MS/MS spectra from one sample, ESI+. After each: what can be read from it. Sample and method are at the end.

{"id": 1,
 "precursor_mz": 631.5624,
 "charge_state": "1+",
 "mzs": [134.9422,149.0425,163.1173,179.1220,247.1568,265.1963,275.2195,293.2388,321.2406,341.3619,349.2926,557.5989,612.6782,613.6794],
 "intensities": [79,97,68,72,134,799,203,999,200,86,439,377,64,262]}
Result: Tentative composition C41H75O4+. A better scan would help confirm this. tR 3556 s.

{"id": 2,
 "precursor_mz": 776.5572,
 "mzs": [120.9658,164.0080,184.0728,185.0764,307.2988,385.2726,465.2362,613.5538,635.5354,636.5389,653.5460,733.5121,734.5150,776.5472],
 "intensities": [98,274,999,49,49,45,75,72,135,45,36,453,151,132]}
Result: Tentative composition C45H79NO7P+. A better scan would help confirm this. (p = 0.69). tR 3563 s.
Fragment ions: 184.0728 C5H15NO4P+; 307.2988 C21H39O+; 385.2726 C25H37O3+; 613.5538 C41H73O3+ (loss of C4H6NO4P); 733.5121 C43H74O7P+ (loss of C2H5N); 776.5472 C45H79NO7P+ precursor

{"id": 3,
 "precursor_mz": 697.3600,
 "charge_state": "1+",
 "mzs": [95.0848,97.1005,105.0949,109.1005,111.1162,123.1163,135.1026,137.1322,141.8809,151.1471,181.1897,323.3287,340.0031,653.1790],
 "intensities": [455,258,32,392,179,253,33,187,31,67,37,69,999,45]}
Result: By mass alone: 151.1471 C11H19+, 137.1322 C10H17+, 123.1163 C9H15+, 111.1162 C8H15+, 109.1005 C8H13+, 97.1005 C7H13+, 95.0848 C7H11+. tR 3565 s.

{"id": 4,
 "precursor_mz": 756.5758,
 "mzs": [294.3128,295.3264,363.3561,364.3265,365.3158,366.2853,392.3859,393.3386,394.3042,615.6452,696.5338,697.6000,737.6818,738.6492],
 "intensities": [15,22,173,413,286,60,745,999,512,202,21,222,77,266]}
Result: Composition C43H81NO7P+; not identified further. What was isolated is the M+2 isotope of that ion. (p = 0.91). tR 3566 s.

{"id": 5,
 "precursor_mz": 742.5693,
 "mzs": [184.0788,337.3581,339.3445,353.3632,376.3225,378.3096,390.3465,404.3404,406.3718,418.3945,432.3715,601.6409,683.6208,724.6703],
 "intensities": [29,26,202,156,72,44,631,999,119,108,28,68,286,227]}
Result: Tentative composition C42H81NO7P+. A better scan would help confirm this. (p = 0.69). tR 3570 s.
Fragment ions: 390.3465 C26H46O2+•

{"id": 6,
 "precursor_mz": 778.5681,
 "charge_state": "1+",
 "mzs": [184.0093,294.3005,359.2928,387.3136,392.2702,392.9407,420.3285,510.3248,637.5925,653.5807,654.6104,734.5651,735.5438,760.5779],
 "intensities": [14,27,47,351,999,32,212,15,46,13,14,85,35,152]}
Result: Composition C45H81NO7P+; not identified further. Class: Glycerophospholipids. A better scan would help confirm this. (p = 0.97). tR 3572 s.
Fragment ions: 359.2928 C24H39O2+

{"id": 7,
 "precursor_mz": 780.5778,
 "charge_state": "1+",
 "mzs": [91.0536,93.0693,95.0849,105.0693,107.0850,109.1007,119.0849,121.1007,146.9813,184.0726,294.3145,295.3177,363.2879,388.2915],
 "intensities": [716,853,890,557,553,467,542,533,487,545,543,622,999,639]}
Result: By mass alone: 121.1007 C9H13+, 119.0849 C9H11+, 109.1007 C8H13+, 107.0850 C8H11+, 105.0693 C8H9+, 95.0849 C7H11+, 93.0693 C7H9+, 91.0536 C7H7+. Commonly read as 91.0536 (benzyl or tropylium), though other structures fit. tR 3573 s.

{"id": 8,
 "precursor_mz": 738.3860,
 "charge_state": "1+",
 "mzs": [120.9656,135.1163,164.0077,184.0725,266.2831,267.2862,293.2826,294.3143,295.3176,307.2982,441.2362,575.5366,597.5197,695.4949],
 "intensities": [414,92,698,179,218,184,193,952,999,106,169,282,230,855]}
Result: By mass alone: 135.1163 C10H15+. tR 3574 s.

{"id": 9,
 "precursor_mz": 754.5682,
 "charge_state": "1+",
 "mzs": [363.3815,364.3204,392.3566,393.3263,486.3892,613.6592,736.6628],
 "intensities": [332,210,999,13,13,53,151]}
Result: Composition C43H81NO7P+; not identified further. A better scan would help confirm this. (p = 0.98). tR 3576 s.
Fragment ions: 364.3204 C23H42NO2+

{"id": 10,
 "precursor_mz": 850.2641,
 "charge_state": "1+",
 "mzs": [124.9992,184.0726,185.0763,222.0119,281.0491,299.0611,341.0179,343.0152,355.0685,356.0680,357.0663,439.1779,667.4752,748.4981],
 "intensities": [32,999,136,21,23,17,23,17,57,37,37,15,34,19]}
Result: Reads as siloxane background ion. A better scan would help confirm this. (p = 0.93). tR 3595 s.

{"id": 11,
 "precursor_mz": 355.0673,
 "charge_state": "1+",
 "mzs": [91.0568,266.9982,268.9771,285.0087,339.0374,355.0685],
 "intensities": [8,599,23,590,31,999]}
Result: Reads as siloxane background ion. (p = 0.95). tR 3618 s.

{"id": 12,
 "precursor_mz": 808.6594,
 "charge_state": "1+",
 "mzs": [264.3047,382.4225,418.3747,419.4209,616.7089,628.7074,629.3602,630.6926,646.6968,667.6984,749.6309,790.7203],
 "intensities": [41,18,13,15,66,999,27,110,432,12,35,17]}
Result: Composition C48H90NO8+; not identified further. A better scan would help confirm this. Some main peaks are unassigned, so the spectrum may be mixed. tR 3628 s.

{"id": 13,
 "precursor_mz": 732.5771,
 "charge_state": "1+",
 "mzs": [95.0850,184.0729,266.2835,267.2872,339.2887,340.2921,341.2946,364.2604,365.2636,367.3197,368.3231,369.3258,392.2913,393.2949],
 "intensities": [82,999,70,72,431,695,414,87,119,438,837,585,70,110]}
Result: By mass alone: 95.0850 C7H11+. tR 3629 s.

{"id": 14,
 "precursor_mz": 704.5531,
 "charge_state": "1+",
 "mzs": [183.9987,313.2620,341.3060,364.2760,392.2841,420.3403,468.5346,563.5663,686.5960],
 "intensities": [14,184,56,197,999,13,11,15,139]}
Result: Composition C39H79NO7P+; not identified further. A better scan would help confirm this. Some main peaks are unassigned, so the spectrum may be mixed. tR 3640 s.

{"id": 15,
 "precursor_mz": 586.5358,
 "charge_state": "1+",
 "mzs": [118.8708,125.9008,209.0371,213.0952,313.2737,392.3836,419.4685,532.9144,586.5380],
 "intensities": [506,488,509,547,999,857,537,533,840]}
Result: Tentative composition C35H72NO5+. tR 3662 s.

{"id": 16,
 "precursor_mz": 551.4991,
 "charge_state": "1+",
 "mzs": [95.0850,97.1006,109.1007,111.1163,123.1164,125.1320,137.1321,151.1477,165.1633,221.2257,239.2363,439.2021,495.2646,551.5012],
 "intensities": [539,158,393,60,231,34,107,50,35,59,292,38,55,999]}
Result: Composition C35H67O4+; not identified further. Class: Glycerolipids. (p = 1.00). tR 3664 s.
Fragment ions: 95.0850 C7H11+; 97.1006 C7H13+; 109.1007 C8H13+; 111.1163 C8H15+; 123.1164 C9H15+; 125.1320 C9H17+; 137.1321 C10H17+; 151.1477 C11H19+; 165.1633 C12H21+; 221.2257 C16H29+; 239.2363 C16H31O+; 551.5012 C35H67O4+ precursor

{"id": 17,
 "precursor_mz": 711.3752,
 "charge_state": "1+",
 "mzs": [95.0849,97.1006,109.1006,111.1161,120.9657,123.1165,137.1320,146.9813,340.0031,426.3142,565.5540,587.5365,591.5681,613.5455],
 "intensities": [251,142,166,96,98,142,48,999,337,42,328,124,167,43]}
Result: By mass alone: 123.1165 C9H15+, 111.1161 C8H15+, 109.1006 C8H13+, 97.1006 C7H13+, 95.0849 C7H11+. tR 3667 s.

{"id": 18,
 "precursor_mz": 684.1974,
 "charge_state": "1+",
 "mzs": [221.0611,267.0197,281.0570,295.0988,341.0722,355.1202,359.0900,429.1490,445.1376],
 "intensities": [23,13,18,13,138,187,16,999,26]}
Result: Reads as siloxane background ion. A better scan would help confirm this. (p = 0.93). tR 3676 s.

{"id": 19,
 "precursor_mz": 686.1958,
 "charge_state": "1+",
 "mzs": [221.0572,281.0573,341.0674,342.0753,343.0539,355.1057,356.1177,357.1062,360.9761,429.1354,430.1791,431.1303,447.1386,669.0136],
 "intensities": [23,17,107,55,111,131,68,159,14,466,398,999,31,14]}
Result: Reads as siloxane background ion. A better scan would help confirm this. (p = 0.93). tR 3676 s.

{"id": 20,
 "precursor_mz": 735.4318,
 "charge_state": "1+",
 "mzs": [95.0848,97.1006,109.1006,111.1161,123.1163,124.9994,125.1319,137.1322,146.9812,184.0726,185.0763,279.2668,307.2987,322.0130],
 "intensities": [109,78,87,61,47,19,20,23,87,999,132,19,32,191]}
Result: By mass alone: 111.1161 C8H15+, 109.1006 C8H13+, 97.1006 C7H13+, 95.0848 C7H11+. tR 3676 s.

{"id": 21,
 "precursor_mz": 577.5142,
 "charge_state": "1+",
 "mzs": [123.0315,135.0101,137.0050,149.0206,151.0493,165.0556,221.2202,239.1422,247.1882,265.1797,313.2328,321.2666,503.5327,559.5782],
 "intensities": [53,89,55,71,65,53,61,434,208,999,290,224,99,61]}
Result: Composition C37H69O4+; not identified further. A better scan would help confirm this. tR 3681 s.

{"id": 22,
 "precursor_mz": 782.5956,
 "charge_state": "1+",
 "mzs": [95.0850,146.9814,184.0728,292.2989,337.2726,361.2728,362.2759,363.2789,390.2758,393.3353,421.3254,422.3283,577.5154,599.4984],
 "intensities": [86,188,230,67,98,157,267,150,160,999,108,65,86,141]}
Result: By mass alone: 95.0850 C7H11+. tR 3681 s.

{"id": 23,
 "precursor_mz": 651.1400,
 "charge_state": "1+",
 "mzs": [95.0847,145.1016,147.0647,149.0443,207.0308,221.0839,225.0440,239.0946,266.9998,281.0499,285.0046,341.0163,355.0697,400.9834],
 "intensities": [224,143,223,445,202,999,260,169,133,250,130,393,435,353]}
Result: By mass alone: 147.0647 C6H11O4+, 95.0847 C7H11+. tR 3685 s.

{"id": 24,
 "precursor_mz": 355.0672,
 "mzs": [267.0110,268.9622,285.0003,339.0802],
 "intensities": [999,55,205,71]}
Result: Reads as siloxane background ion. A better scan would help confirm this. (p = 0.93). tR 3688 s.

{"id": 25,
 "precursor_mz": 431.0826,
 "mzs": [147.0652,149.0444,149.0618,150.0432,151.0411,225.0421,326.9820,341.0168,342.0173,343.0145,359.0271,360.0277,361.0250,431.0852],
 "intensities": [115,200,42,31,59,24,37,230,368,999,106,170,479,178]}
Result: Reads as metal adduct ion. (p = 0.54). tR 3689 s.

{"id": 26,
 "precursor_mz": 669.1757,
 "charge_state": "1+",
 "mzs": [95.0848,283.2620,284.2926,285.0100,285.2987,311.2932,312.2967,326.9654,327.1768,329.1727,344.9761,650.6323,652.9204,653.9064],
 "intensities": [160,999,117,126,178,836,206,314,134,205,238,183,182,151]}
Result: By mass alone: 95.0848 C7H11+. tR 3690 s.

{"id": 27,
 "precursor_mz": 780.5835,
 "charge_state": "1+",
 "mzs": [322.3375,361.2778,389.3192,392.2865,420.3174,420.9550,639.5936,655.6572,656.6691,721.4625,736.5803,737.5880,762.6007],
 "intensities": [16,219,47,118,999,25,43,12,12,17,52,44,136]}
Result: Composition C45H83NO7P+; not identified further. A better scan would help confirm this. tR 3694 s.

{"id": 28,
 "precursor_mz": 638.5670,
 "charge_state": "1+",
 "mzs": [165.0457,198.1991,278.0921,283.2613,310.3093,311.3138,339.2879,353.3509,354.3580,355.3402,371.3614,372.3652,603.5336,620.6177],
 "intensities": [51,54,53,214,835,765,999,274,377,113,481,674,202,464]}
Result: Tentative composition C39H76NO5+. tR 3697 s.

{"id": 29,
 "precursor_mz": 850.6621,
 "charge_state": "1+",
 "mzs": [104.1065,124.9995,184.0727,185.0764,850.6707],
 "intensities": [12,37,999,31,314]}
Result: Ion C50H93NO7P+, likely [M+H]+ of C50H92NO7P; structure open. (p = 0.79). tR 3699 s.
Fragment ions: 184.0727 C5H15NO4P+; 850.6707 C50H93NO7P+ precursor

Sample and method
Species: Homo sapiens
Instrument: LTQ Orbitrap Velos
Treatment: MERS-CoV expressing RFP infection
Time: 0 hours
Method: lipidomics, positive mode
Material: Calu-3 2B4 cells
Title: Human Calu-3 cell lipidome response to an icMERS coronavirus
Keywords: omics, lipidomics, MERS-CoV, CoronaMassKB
